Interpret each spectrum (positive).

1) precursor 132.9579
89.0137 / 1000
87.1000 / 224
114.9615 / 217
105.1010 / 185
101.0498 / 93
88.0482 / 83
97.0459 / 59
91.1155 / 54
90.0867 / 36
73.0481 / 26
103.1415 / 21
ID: Reads as inorganic or metal-containing ion. This scan alone may not settle the call. It comes off at 6.7 min.

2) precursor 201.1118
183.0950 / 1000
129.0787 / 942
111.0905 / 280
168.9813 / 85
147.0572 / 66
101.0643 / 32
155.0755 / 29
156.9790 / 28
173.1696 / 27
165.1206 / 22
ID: Ion formula probably C10H17O4+. This scan alone may not settle the call. Some main peaks are unassigned, so the spectrum may be mixed. It comes off at 6.7 min.

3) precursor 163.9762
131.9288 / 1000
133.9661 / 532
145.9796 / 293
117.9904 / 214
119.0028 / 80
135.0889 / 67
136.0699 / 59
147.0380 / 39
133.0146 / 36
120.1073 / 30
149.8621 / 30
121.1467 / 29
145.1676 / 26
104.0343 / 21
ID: Reads as inorganic or metal-containing ion. This scan alone may not settle the call. It comes off at 6.7 min.

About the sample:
Organism: Homo sapiens
Instrument: LTQ Orbitrap Velos (Thermo Scientific)
Material: maternal plasma
Study: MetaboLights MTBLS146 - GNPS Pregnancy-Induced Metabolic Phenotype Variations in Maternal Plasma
